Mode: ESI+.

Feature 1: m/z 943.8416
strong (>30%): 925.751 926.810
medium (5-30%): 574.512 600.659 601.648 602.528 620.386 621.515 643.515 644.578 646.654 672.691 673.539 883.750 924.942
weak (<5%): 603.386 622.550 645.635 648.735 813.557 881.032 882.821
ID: Best ion formula, uncertain: C59H111N2O6+. This ion alone may not settle the call. RT = 1693 s

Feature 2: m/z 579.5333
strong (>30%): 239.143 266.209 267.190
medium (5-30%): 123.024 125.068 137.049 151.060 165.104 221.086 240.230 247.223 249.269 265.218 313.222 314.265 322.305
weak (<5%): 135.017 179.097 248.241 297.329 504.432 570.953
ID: The ion is C37H71O4+. This scan alone may not settle the call. RT = 1718 s

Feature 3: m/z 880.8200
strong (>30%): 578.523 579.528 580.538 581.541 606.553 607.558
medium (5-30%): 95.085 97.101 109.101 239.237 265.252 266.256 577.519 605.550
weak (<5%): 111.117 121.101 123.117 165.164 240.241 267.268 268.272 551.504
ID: The ion is C55H108NO6+. The selected precursor is its M+2 isotope peak. RT = 1722 s

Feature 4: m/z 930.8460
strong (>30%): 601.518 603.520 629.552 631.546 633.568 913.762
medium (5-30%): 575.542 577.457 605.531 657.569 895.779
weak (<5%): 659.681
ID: The ion is C59H112NO6+. Class: Glycerolipids. Confidence 1.00. RT = 1720 s.
Assigned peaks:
  m/z 657.569 C42H75NO4+•
  m/z 633.568 C40H75NO4+•
  m/z 629.552 C41H73O4+
  m/z 603.520 C38H69NO4+•
  m/z 601.518 C39H69O4+

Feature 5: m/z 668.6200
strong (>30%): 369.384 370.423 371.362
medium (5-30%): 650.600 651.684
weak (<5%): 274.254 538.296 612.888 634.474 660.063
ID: Best ion formula, uncertain: C41H82NO5+. This scan alone may not settle the call. RT = 1708 s

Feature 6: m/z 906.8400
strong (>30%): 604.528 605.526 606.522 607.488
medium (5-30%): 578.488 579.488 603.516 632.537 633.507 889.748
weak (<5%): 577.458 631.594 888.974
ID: Best ion formula, uncertain: C57H110NO6+. The selected precursor is its M+2 isotope peak. RT = 1713 s

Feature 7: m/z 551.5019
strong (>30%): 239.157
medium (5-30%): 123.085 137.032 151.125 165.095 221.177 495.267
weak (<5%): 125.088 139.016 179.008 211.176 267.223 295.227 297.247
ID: The ion is C35H67O4+. This scan alone may not settle the call. RT = 1688 s

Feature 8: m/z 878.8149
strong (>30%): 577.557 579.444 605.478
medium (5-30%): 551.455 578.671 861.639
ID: Best ion formula, uncertain: C55H108NO6+. Some main peaks are unassigned, so the spectrum may be mixed. RT = 1710 s

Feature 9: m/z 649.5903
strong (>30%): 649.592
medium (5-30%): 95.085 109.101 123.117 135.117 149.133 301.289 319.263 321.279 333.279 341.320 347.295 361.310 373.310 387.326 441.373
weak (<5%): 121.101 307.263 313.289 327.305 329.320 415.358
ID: Best ion formula, uncertain: C45H77O2+. Confidence 0.77. RT = 1701 s.
Assigned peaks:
  m/z 649.592 C45H77O2+ (precursor)
  m/z 441.373 C30H49O2+
  m/z 415.358 C28H47O2+
  m/z 387.326 C26H43O2+
  m/z 373.310 C25H41O2+
  m/z 361.310 C24H41O2+
  m/z 347.295 C23H39O2+
  m/z 341.320 C25H41+
  m/z 333.279 C22H37O2+
  m/z 329.320 C24H41+
  m/z 327.305 C24H39+
  m/z 321.279 C21H37O2+
  m/z 319.263 C21H35O2+
  m/z 313.289 C23H37+
  m/z 307.263 C20H35O2+
  m/z 301.289 C22H37+
  m/z 149.133 C11H17+
  m/z 135.117 C10H15+
  m/z 123.117 C9H15+
  m/z 121.101 C9H13+
  m/z 109.101 C8H13+
  m/z 95.085 C7H11+

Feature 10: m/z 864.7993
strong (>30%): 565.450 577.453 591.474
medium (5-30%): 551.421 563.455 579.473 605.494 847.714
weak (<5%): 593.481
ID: Best ion formula, uncertain: C54H106NO6+. This scan alone may not settle the call. Some main peaks are unassigned, so the spectrum may be mixed. RT = 1707 s

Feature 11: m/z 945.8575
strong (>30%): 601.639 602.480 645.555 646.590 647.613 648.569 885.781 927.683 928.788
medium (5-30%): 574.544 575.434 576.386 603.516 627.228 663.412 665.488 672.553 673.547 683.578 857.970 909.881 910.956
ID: Best ion formula, uncertain: C59H113N2O6+. This ion alone may not settle the call. RT = 1716 s

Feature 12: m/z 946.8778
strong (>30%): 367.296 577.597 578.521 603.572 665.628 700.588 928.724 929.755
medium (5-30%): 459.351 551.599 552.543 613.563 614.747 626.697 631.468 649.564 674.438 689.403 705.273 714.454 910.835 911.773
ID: Best ion formula, uncertain: C60H116NO6+. RT = 1688 s

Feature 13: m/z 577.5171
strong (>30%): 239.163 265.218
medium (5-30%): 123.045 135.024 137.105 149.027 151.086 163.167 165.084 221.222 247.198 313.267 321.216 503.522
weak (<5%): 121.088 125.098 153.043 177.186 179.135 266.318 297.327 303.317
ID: Best ion formula, uncertain: C37H69O4+. This scan alone may not settle the call. RT = 1684 s

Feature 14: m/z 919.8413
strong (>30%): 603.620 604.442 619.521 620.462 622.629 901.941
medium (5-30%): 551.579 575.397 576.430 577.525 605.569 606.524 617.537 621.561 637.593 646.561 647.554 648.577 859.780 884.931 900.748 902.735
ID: Best ion formula, uncertain: C57H111N2O6+. This ion alone may not settle the call. RT = 1715 s

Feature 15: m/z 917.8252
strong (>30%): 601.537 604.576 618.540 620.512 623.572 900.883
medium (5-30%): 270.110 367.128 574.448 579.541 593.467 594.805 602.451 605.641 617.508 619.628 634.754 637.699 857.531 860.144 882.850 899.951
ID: Best ion formula, uncertain: C57H109N2O6+. This scan alone may not settle the call. RT = 1686 s

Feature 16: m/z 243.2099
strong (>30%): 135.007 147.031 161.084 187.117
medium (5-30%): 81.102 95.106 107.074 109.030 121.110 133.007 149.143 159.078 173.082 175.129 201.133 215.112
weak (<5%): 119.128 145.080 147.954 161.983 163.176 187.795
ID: The ion is C18H27+. This scan alone may not settle the call. Some main peaks are unassigned, so the spectrum may be mixed. RT = 1701 s

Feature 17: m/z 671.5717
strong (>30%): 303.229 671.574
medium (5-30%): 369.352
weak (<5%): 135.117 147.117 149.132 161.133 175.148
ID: Tentatively the lipid CE 18:2 (C45H76O2, [M+Na]+). Confidence 0.58. RT = 1707 s.
Assigned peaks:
  m/z 671.574 C45H76NaO2+ (precursor)
  m/z 369.352 C27H45+
  m/z 303.229 C18H32NaO2+
  m/z 161.133 C12H17+
  m/z 147.117 C11H15+

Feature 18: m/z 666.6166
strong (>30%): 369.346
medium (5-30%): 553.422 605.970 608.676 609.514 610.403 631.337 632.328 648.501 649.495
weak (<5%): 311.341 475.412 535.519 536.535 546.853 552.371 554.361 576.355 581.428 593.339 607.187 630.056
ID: Best ion formula, uncertain: C45H80NO2+. Some main peaks are unassigned, so the spectrum may be mixed. RT = 1727 s

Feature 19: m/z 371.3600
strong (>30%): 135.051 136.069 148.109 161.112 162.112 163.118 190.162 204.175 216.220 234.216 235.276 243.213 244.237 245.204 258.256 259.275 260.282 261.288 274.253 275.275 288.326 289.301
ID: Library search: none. No formula scored well. Fragments with one fitting formula: 162.112 C7H16NO3+, 148.109 C5H14N3O2+. RT = 1709 s

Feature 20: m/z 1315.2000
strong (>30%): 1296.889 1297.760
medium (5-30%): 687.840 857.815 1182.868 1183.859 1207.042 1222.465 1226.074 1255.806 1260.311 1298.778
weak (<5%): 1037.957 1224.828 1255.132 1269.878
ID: The ion is C90H156NO4+. This ion alone may not settle the call. Some main peaks are unassigned, so the spectrum may be mixed. RT = 1699 s

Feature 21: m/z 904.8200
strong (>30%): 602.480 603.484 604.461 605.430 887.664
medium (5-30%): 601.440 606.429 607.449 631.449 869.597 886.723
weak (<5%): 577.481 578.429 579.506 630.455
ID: Best ion formula, uncertain: C57H108NO6+. The selected precursor is its M+2 isotope peak. RT = 1690 s

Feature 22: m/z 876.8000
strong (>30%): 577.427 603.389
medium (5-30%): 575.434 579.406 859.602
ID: Best ion formula, uncertain: C55H106NO6+. Some main peaks are unassigned, so the spectrum may be mixed. RT = 1725 s

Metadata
Acquired on: LTQ Velos ETD
Run type: pooled QC
Method: LC-MS/MS lipidomics, positive mode
Title: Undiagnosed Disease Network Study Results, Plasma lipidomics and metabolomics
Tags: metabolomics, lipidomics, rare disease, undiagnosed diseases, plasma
